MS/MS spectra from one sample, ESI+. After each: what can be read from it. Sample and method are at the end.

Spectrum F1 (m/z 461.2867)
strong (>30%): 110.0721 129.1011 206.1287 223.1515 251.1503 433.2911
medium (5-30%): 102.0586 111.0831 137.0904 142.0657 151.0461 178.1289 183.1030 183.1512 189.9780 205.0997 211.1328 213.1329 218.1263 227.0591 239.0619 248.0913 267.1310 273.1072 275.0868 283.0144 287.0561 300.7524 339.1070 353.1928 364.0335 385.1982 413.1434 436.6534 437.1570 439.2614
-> Neutral losses: CO to 433.2911. Fragments with one fitting formula: 142.0657 C10H8N+. It comes off at 3.6 min.

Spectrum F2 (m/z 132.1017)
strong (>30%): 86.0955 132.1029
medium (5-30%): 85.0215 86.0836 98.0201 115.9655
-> Neutral losses: CH2O2 to 86.0955. Ion formula probably C6H14NO2+. It comes off at 3.6 min.

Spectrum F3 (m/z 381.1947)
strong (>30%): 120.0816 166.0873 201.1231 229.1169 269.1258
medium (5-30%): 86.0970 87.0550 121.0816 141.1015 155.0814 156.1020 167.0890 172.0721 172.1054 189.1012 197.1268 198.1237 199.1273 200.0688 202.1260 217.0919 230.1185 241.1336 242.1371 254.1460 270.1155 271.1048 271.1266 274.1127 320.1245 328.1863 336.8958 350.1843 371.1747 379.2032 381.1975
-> Fragments with one fitting formula: 172.0721 C6H10N3O3+, 156.1020 C8H14NO2+, 155.0814 C7H11N2O2+, 87.0550 C3H7N2O+, 86.0970 C5H12N+. It comes off at 3.7 min.

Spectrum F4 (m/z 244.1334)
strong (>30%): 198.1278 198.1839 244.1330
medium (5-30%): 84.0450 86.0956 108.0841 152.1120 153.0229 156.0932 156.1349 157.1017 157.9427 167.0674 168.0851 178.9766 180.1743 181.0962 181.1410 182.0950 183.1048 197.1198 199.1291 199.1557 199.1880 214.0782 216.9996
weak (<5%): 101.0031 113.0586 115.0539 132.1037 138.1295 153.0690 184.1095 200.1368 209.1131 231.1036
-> Neutral losses: CH2O2 to 198.1278. Ion C15H18NO2+, likely [M+H]+ of C15H17NO2; structure open. It comes off at 3.7 min.

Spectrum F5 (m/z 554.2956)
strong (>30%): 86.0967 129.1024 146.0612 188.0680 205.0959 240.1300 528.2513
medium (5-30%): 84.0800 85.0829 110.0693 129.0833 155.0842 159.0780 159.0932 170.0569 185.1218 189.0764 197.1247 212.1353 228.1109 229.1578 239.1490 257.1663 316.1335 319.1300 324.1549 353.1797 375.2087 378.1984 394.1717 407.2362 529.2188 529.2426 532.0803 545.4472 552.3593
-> Fragments with one fitting formula: 129.1024 C6H13N2O+, 86.0967 C5H12N+. It comes off at 3.8 min.

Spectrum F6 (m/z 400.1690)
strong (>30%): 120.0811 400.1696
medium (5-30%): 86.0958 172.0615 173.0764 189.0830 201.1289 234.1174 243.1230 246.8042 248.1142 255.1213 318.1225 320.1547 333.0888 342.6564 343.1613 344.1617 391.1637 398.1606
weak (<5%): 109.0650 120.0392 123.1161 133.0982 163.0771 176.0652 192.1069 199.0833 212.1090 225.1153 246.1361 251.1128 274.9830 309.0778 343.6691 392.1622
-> Fragments with one fitting formula: 172.0615 C8H6N5+, 120.0811 C8H10N+, 109.0650 C7H9O+. It comes off at 3.8 min.

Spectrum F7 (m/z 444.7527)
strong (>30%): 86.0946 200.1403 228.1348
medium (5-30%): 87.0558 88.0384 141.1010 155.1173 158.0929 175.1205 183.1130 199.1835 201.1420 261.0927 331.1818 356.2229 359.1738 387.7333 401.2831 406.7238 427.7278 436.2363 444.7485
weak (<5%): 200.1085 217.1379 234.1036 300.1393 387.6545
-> Fragments with one fitting formula: 158.0929 C6H12N3O2+, 87.0558 C3H7N2O+. It comes off at 3.8 min.

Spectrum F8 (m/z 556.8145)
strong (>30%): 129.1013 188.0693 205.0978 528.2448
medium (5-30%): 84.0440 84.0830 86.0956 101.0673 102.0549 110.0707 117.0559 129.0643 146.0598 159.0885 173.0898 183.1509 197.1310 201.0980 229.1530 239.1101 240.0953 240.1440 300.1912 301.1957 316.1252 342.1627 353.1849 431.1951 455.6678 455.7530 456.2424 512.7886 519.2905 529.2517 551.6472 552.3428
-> Fragments with one fitting formula: 102.0549 C4H8NO2+, 84.0440 C4H6NO+. It comes off at 3.9 min.

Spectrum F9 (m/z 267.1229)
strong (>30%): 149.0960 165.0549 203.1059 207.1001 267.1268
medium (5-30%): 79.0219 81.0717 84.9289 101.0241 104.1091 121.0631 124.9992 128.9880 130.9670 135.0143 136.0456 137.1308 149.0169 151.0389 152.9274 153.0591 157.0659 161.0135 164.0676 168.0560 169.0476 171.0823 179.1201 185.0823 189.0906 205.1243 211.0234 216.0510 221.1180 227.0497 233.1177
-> Neutral losses: CH2O2 to 221.1180, CH2O2 + H2O to 203.1059. Composition C14H19O5+; not identified further. It comes off at 4.1 min.

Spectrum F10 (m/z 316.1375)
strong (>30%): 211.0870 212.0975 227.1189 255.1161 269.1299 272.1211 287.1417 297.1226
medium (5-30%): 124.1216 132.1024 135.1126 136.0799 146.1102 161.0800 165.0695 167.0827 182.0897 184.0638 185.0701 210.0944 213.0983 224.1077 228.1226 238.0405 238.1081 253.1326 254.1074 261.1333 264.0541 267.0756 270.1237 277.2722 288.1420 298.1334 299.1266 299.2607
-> Neutral losses: CO to 288.1420. Ion formula probably C17H19N2O4+. The selected precursor is its M+1 isotope peak. It comes off at 4.2 min.

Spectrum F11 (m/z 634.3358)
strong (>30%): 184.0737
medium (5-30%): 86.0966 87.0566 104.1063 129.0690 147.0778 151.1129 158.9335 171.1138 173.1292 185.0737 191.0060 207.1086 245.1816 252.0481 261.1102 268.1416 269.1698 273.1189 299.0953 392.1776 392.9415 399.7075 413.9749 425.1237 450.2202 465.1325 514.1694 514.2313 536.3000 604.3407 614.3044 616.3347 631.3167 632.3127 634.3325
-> Ion formula probably C30H53NO11P+. It comes off at 4.5 min.

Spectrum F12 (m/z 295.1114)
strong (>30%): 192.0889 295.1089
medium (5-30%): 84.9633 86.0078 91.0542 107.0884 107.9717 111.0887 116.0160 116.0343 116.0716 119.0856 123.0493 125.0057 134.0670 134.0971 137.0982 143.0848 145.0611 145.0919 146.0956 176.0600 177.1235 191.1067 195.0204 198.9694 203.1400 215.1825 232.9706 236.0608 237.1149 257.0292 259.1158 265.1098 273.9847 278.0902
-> Fragments with one fitting formula: 145.0611 C5H9N2O3+, 119.0856 C9H11+, 116.0343 C4H6NO3+, 91.0542 C7H7+. Candidate ion formulas, none certain: C14H19N2O3S+ (score 0.31, explains 53%). It comes off at 4.6 min.

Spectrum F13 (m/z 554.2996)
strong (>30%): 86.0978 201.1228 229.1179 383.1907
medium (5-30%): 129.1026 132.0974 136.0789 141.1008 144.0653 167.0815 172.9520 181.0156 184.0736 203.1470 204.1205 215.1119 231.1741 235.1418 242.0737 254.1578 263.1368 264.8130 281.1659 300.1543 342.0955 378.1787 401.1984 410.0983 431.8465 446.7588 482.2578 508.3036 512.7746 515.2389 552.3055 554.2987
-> Fragments with one fitting formula: 167.0815 C8H11N2O2+, 144.0653 C6H10NO3+, 129.1026 C6H13N2O+. It comes off at 4.6 min.

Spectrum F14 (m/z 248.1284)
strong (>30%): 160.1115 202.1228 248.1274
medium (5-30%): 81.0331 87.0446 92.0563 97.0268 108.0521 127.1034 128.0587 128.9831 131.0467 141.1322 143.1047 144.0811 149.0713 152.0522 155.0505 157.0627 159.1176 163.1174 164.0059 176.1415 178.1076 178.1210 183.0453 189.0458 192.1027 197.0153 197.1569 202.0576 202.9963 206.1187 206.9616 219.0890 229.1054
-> Neutral losses: C2H2O to 206.1187, CH2O2 to 202.1228. Ion C14H18NO3+, likely [M+H]+ of C14H17NO3; structure open. It comes off at 4.7 min.

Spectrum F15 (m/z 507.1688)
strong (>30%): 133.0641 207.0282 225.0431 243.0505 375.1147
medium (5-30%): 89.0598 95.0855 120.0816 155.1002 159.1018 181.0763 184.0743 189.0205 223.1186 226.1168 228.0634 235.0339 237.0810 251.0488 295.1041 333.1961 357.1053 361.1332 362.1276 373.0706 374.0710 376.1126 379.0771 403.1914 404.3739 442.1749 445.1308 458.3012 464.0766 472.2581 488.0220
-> Fragments with one fitting formula: 159.1018 C8H15O3+, 95.0855 C7H11+, 89.0598 C4H9O2+. It comes off at 4.8 min.

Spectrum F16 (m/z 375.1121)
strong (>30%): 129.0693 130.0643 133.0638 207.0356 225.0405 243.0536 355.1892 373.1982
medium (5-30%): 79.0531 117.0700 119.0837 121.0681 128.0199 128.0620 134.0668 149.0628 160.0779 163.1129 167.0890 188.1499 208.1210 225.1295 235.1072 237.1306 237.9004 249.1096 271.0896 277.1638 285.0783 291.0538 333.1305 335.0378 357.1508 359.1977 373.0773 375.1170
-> Fragments with one fitting formula: 117.0700 C9H9+. It comes off at 4.8 min.

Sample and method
Organism: Homo sapiens
Acquired on: maXis 4G
Preparation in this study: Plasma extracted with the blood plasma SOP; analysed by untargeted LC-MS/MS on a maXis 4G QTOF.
Clinical group: healthy
Material: blood plasma
Dataset: Nobel twin study blood plasma
